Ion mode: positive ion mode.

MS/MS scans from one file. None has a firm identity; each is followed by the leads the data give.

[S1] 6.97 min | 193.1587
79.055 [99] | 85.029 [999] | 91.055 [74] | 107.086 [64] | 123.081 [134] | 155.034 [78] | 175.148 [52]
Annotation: Tentative composition C13H21O+. This ion alone may not settle the call. Some main peaks are unassigned, so the spectrum may be mixed.

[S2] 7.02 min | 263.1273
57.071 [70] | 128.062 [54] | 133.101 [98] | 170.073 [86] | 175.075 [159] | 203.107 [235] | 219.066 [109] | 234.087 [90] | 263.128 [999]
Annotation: Tentative composition C15H19O4+.
Fragment ions: 263.128 C15H19O4+ precursor | 219.066 C12H11O4+ (loss of C3H8) | 203.107 C13H15O2+ (loss of C2H4O2) | 175.075 C11H11O2+ (loss of C4H8O2) | 170.073 C12H10O+• | 133.101 C10H13+ (loss of C5H6O4) | 128.062 C10H8+• | 57.071 C4H9+

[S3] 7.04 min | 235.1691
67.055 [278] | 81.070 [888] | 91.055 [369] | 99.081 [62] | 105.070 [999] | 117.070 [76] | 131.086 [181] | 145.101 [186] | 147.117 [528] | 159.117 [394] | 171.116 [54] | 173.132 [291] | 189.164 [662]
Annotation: C15H23O2+; most likely C15H22O2 as [M+H]+. No structure assigned.
Fragment ions: 189.164 C14H21+ (loss of CH2O2) | 173.132 C13H17+ (loss of C2H6O2) | 171.116 C13H15+ (loss of C2H8O2) | 159.117 C12H15+ (loss of C3H8O2) | 147.117 C11H15+ (loss of C4H8O2) | 145.101 C11H13+ (loss of C4H10O2) | 131.086 C10H11+ (loss of C5H12O2) | 117.070 C9H9+ (loss of C6H14O2) | 105.070 C8H9+ (loss of C7H14O2) | 99.081 C6H11O+ (loss of C9H12O) | 91.055 C7H7+ (loss of C8H16O2) | 81.070 C6H9+ (loss of C9H14O2) | 67.055 C5H7+ (loss of C10H16O2)
Structure candidates for C15H22O2 [M+H]+, most likely first: CC(=O)OC1CC2CC1C1C3CC(C)C(C3)C21 14% | Zizanoic acid, C=C1C2CCC(C(=O)O)C23CCC(C3)C1(C)C 4% | something else 82%

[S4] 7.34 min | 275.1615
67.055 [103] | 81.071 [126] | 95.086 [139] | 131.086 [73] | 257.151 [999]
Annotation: Tentative composition C15H24NaO3+.
Fragment ions: 257.151 C15H22NaO2+ (loss of H2O) | 131.086 C10H11+ (loss of C5H13NaO3) | 95.086 C7H11+ (loss of C8H13NaO3) | 81.071 C6H9+ (loss of C9H15NaO3) | 67.055 C5H7+

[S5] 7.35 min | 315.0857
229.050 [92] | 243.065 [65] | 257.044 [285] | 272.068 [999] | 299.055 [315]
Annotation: C17H15O6+; most likely C17H14O6 as [M+H]+. No structure assigned.
Fragment ions: 299.055 C16H11O6+ (loss of CH4) | 272.068 C15H12O5+• | 257.044 C14H9O5+ (loss of C3H6O) | 243.065 C14H11O4+ (loss of C3H4O2) | 229.050 C13H9O4+ (loss of C4H6O2)
Structure candidates for C17H14O6 [M+H]+, most likely first: Velutin, COc1cc(O)c2c(=O)cc(-c3ccc(O)c(OC)c3)oc2c1 26% | something else 74%

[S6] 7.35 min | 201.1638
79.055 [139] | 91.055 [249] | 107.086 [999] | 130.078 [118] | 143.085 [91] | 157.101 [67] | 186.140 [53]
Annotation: Tentative composition C15H21+.
Fragment ions: 157.101 C12H13+ (loss of C3H8) | 143.085 C11H11+ (loss of C4H10) | 130.078 C10H10+• | 107.086 C8H11+ (loss of C7H10) | 91.055 C7H7+ (loss of C8H14) | 79.055 C6H7+ (loss of C9H14)

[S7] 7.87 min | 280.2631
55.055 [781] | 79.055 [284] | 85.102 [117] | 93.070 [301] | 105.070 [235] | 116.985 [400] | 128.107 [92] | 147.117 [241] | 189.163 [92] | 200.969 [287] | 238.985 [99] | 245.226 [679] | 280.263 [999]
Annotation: Tentatively the lipid FA 18:2 amide (C18H33NO, [M+H]+).
Fragment ions: 280.263 C18H34NO+ precursor | 245.226 C18H29+ (loss of H2O + NH3) | 147.117 C11H15+ (loss of C7H19NO) | 128.107 C7H14NO+ (loss of C11H20) | 105.070 C8H9+ (loss of C10H25NO) | 93.070 C7H9+ (loss of C11H25NO) | 85.102 C6H13+ (loss of C12H21NO) | 79.055 C6H7+ | 55.055 C4H7+

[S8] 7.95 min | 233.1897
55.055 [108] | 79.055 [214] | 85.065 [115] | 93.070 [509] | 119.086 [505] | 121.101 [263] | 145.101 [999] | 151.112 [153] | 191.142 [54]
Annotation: Tentative composition C16H25O+.
Fragment ions: 191.142 C13H19O+ (loss of C3H6) | 151.112 C10H15O+ (loss of C6H10) | 145.101 C11H13+ (loss of C5H12O) | 121.101 C9H13+ (loss of C7H12O) | 119.086 C9H11+ (loss of C7H14O) | 93.070 C7H9+ (loss of C9H16O) | 85.065 C5H9O+ (loss of C11H16) | 79.055 C6H7+ (loss of C10H18O) | 55.055 C4H7+ (loss of C12H18O)
Structure candidates for C16H24O [M+H]+, most likely first: 2-methyl-1-(3,4,5-trimethylphenyl)cyclohexan-1-ol, Cc1cc(C2(O)CCCCC2C)cc(C)c1C 27% | something else 73%

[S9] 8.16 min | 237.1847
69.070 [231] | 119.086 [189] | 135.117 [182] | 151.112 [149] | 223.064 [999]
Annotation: Tentative composition C15H25O2+.

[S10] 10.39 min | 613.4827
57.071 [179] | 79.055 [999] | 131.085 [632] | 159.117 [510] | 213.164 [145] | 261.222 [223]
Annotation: Tentative composition C39H65O5+.
Fragment ions: 261.222 C18H29O+ | 213.164 C16H21+ | 159.117 C12H15+ | 131.085 C10H11+ | 79.055 C6H7+ | 57.071 C4H9+
